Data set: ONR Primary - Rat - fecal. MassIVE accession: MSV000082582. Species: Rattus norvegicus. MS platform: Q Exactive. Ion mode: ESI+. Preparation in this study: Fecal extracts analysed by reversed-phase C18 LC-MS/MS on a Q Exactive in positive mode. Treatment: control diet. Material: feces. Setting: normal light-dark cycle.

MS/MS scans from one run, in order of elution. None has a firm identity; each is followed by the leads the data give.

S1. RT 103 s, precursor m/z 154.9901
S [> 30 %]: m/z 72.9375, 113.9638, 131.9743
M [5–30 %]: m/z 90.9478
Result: Reads as inorganic or metal-containing ion.

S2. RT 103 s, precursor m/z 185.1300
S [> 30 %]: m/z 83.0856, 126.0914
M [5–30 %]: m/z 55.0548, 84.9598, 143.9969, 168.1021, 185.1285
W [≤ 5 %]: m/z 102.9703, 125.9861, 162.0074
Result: Likely formula C9H16N2O2 ([M+H]+, ion C9H17N2O2+).
Fragment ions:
  55.0548 = C4H7+
  83.0856 = C6H11+
  126.0914 = C7H12NO+ loss of C2H5NO
  168.1021 = C9H14NO2+ loss of NH3
  185.1285 = C9H17N2O2+ precursor

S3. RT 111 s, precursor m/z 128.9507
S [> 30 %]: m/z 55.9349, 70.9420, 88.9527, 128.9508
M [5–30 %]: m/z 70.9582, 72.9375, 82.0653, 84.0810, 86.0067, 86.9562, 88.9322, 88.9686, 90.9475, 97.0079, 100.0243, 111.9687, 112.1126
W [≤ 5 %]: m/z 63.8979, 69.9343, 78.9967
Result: Reads as inorganic or metal-containing ion.

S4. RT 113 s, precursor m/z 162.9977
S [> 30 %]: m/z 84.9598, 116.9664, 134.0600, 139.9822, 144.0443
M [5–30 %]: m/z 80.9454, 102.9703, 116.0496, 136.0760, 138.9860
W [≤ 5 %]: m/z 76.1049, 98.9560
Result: Reads as inorganic or metal-containing ion.

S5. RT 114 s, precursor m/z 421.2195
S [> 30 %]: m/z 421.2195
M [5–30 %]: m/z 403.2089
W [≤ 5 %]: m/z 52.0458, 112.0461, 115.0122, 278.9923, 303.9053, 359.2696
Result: Tentative composition C21H34NaO7+.
Fragment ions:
  403.2089 = C21H32NaO6+ loss of H2O
  421.2195 = C21H34NaO7+ precursor

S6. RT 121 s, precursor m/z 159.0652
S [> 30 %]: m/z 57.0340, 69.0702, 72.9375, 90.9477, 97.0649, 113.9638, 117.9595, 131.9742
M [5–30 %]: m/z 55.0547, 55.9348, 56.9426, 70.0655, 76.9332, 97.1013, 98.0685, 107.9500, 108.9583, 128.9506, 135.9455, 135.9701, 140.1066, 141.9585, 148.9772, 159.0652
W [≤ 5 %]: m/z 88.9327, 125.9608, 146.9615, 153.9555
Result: Tentative composition C7H11O4+. This spectrum alone may not be enough to confirm it.

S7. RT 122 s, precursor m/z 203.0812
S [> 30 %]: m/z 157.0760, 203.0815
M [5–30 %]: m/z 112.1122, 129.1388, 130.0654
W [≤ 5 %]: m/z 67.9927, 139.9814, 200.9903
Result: Likely formula C11H10N2O2 ([M+H]+, ion C11H11N2O2+).
Fragment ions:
  130.0654 = C9H8N+ loss of C2H3NO2
  157.0760 = C10H9N2+ loss of CH2O2
  203.0815 = C11H11N2O2+ precursor

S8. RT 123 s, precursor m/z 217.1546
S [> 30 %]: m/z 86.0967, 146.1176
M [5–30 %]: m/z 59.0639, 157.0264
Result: Likely formula C10H20N2O3 ([M+H]+, ion C10H21N2O3+). Likely class: Carboxylic acids and derivatives.
Fragment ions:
  86.0967 = C5H12N+
  146.1176 = C7H16NO2+ loss of C3H5NO
Ranked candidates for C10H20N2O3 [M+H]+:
  COC(=O)C(CC(C)C)NC(=O)C(C)N (in silico) 12%
  methyl 2-(ethylcarbamoylamino)-4-methylpentanoate, CCNC(=O)NC(CC(C)C)C(=O)OC 3%
  not listed 85%

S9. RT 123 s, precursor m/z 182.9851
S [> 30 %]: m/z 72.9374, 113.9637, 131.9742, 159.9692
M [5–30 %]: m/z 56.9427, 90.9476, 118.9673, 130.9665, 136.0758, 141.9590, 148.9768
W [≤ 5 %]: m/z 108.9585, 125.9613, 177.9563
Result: Reads as inorganic or metal-containing ion.

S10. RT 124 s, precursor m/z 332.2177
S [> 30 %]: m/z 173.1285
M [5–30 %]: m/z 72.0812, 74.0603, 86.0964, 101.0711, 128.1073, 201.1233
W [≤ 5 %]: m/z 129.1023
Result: Likely formula C15H29N3O5 ([M+H]+, ion C15H30N3O5+). Likely class: Carboxylic acids and derivatives.
Fragment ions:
  72.0812 = C4H10N+
  74.0603 = C3H8NO+
  86.0964 = C5H12N+
  101.0711 = C4H9N2O+
  128.1073 = C7H14NO+
  173.1285 = C8H17N2O2+
  201.1233 = C9H17N2O3+
Ranked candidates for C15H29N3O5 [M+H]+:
  Thr-Val-Leu, CC(C)CC(NC(=O)C(NC(=O)C(N)C(C)O)C(C)C)C(=O)O 21%
  Thr-Val-Ile, CCC(C)C(NC(=O)C(NC(=O)C(N)C(C)O)C(C)C)C(=O)O 9%
  not listed 70%

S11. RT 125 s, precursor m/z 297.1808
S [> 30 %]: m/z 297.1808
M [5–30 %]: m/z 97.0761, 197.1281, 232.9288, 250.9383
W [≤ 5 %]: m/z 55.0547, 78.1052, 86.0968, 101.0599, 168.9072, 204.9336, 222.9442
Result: Tentative composition C15H25N2O4+.
Fragment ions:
  55.0547 = C4H7+
  86.0968 = C5H12N+
  97.0761 = C5H9N2+
  101.0599 = C5H9O2+
  197.1281 = C10H17N2O2+
  297.1808 = C15H25N2O4+ precursor

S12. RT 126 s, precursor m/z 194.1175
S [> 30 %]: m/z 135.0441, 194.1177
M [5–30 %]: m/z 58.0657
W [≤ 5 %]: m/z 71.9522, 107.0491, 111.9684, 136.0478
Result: [M]+ of C11H16NO2; a weak lead is (4-carboxyphenyl)methyl-trimethylazanium, C[N+](C)(C)Cc1ccc(C(=O)O)cc1 or something close to it.
Fragment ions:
  58.0657 = C3H8N+
  107.0491 = C7H7O+ loss of C4H9NO
  135.0441 = C8H7O2+ loss of C3H9N
  194.1177 = C11H16NO2+ precursor
Ranked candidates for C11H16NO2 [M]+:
  (4-carboxyphenyl)methyl-trimethylazanium, C[N+](C)(C)Cc1ccc(C(=O)O)cc1 48%
  (3-carboxyphenyl)methyl-trimethylazanium, C[N+](C)(C)Cc1cccc(C(=O)O)c1 6%
  not listed 46%

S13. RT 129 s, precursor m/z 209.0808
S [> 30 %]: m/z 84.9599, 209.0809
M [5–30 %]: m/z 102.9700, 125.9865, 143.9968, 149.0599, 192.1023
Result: Tentative composition C11H13O4+. A better scan would help confirm this. Much of the strong signal is not assigned to this ion.

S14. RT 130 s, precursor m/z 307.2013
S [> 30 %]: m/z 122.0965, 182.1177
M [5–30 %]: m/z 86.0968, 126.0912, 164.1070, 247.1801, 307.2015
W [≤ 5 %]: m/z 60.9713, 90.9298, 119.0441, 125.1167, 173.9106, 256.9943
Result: Tentative composition C17H27N2O3+.
Fragment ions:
  86.0968 = C5H12N+
  122.0965 = C8H12N+
  126.0912 = C7H12NO+
  164.1070 = C10H14NO+
  182.1177 = C10H16NO2+
  247.1801 = C15H23N2O+ loss of C2H4O2
  307.2015 = C17H27N2O3+ precursor

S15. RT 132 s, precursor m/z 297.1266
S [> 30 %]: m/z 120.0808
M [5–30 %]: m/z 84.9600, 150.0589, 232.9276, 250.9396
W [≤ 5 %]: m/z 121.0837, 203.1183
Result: [M+H]+ of C14H20N2O3S; probably H-Phe-Met-OH, CSCCC(NC(=O)C(N)Cc1ccccc1)C(=O)O or a near isomer. Likely class: Carboxylic acids and derivatives.
Fragment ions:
  120.0808 = C8H10N+
  150.0589 = C5H12NO2S+
Ranked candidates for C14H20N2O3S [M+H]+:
  H-Phe-Met-OH, CSCCC(NC(=O)C(N)Cc1ccccc1)C(=O)O 74%
  not listed 26%
